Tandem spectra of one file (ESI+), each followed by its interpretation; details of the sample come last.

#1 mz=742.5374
mz:206.8924 int:1, mz:216.9191 int:1, mz:460.2014 int:1 <C26H31NNaO5+>, mz:460.2795 int:18, mz:461.2822 int:6
mz:462.2913 int:1, mz:742.5375 int:100 <C46H73NNaO5+ precursor>
Result: Tentative composition C46H73NNaO5+. Another ion of the same compound would help confirm this. Observed at 11.0 min.

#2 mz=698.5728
mz:76.0375 int:4, mz:135.1157 int:5 <C10H15+>, mz:147.1164 int:3, mz:149.1302 int:7 <C11H17+>, mz:158.0803 int:6 <C7H12NO3+>
mz:163.1461 int:6 <C12H19+>, mz:177.1271 int:3, mz:179.1444 int:3, mz:184.0922 int:3, mz:187.1457 int:3
mz:189.1634 int:3, mz:191.1380 int:3, mz:201.1590 int:2, mz:208.8923 int:2, mz:213.1616 int:4
mz:217.1530 int:3, mz:217.1952 int:3, mz:226.9508 int:5, mz:227.1787 int:3, mz:231.2062 int:3
mz:240.1571 int:4 <C13H22NO3+>, mz:252.1635 int:4, mz:254.1734 int:2, mz:287.1942 int:3, mz:306.2062 int:3
mz:320.2169 int:3, mz:323.2728 int:28 <C24H35+>, mz:324.2761 int:9, mz:341.2831 int:36 <C24H37O+>, mz:342.2863 int:13
mz:343.2893 int:2, mz:416.3148 int:100 <C26H42NO3+>, mz:417.3193 int:34, mz:418.3213 int:6, mz:569.4505 int:3
mz:570.4605 int:2
Result: Tentatively CCCCCCCCC=CCCCCCCCC(=O)OC1CCC2(C)C(CCC3C2CCC2(C)C(C(C)CCC(=O)NCC(=O)O)CCC32)C1 or a related isomer (C44H75NO5, [M+H]+). Class: Steroids and steroid derivatives. Observed at 11.0 min.
Possible structures for C44H75NO5 [M+H]+ (probability): 0.64 CCCCCCCCC=CCCCCCCCC(=O)OC1CCC2(C)C(CCC3C2CCC2(C)C(C(C)CCC(=O)NCC(=O)O)CCC32)C1; 0.36 not listed

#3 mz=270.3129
mz:102.1299 int:5, mz:186.2205 int:45 <C12H28N+ (loss of C6H12)>, mz:270.3135 int:100 <C18H40N+ precursor>
Result: Ion formula C18H40N+; adduct and structure open. Class: Organonitrogen compounds. Observed at 11.2 min.

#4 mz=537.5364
mz:281.2931 int:15 <C18H37N2+>, mz:282.2777 int:100 <C18H36NO+>, mz:283.2816 int:19, mz:299.3041 int:19 <C18H39N2O+>, mz:300.3080 int:6
mz:537.5344 int:3 <C34H69N2O2+ precursor>
Result: Tentatively N-[2-(hexadecanoylamino)ethyl]hexadecanamide, CCCCCCCCCCCCCCCC(=O)NCCNC(=O)CCCCCCCCCCCCCCC or a related isomer (C34H68N2O2, [M+H]+). Class: Fatty Acyls. Observed at 11.3 min.
Possible structures for C34H68N2O2 [M+H]+ (probability): 0.68 N-[2-(hexadecanoylamino)ethyl]hexadecanamide, CCCCCCCCCCCCCCCC(=O)NCCNC(=O)CCCCCCCCCCCCCCC; 0.32 not listed

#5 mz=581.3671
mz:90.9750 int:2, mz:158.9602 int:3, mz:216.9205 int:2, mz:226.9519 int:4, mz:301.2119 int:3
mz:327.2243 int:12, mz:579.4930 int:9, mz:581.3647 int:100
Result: Ion formula C30H54NaO9+; adduct and structure open. Another ion of the same compound would help confirm this. Observed at 11.4 min.

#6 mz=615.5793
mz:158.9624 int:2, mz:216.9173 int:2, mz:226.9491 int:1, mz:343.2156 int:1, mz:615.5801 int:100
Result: Reads as inorganic or metal-containing ion. A better scan would help confirm this. Observed at 11.6 min.

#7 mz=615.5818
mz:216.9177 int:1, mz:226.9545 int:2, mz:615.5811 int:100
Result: Reads as inorganic or metal-containing ion. A better scan would help confirm this. Observed at 11.6 min.

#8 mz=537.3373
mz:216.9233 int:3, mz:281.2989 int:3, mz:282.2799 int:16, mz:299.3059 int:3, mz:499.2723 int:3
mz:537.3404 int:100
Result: Tentative composition C30H49O8+. A better scan would help confirm this. Observed at 11.9 min.

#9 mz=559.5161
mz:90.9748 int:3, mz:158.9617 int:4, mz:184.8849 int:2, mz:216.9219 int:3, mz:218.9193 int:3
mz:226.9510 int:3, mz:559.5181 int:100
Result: Reads as inorganic or metal-containing ion. Observed at 11.9 min.

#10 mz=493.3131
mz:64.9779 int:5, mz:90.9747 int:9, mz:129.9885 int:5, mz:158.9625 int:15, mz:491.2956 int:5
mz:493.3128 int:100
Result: Ion formula C26H46NaO7+; adduct and structure open. Another ion of the same compound would help confirm this. Observed at 12.0 min.

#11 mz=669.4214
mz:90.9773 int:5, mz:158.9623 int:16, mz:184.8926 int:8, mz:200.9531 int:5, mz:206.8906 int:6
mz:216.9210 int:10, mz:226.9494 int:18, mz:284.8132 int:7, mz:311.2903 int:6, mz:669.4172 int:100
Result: Ion formula C34H62NaO11+; adduct and structure open. Another ion of the same compound would help confirm this. Observed at 12.1 min.

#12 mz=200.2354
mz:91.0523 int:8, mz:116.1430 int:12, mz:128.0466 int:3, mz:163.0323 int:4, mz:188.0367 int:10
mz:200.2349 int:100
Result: Tentative composition C13H30N+. Observed at 12.1 min.

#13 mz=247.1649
mz:83.0593 int:5 <C4H7N2+>, mz:107.0583 int:5 <C6H7N2+>, mz:124.0851 int:100 <C6H10N3+>, mz:125.0886 int:7, mz:148.0850 int:24 <C8H10N3+ (loss of C4H9N3)>
mz:149.0854 int:3, mz:165.1113 int:11 <C8H13N4+ (loss of C4H6N2)>, mz:189.1124 int:2
Result: Tentative composition C12H19N6+. Observed at 12.1 min.

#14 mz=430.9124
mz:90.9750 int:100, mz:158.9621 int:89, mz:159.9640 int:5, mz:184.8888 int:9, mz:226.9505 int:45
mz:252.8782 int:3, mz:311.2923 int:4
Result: Reads as inorganic or metal-containing ion. Observed at 12.1 min.

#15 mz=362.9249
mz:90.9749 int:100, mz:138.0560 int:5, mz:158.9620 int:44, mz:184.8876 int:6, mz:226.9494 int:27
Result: Reads as inorganic or metal-containing ion. Observed at 12.1 min.

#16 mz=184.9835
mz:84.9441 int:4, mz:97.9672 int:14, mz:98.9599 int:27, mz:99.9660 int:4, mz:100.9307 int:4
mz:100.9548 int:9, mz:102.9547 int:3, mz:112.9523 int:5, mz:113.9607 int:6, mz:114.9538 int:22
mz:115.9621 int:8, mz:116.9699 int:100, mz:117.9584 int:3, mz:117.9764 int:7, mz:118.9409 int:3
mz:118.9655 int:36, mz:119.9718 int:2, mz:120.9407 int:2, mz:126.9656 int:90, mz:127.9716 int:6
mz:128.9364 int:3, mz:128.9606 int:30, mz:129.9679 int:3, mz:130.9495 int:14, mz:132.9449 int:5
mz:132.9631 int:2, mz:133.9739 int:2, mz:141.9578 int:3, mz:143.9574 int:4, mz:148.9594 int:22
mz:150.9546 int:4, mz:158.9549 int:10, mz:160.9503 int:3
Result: Reads as inorganic or metal-containing ion. Observed at 12.3 min.

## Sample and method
Organism: Homo sapiens
Instrument: maXis
Preparation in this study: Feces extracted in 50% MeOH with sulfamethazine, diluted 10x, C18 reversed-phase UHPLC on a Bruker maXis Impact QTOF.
Treatment: no buffer
Extract: 50% methanol
Clinical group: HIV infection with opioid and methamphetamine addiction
Method: C18 RP-UHPLC, Bruker maXis Impact
Material: feces
Dataset: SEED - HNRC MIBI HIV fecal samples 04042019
Keywords: CMI, SEED, HIV, fecal, Human
Accession: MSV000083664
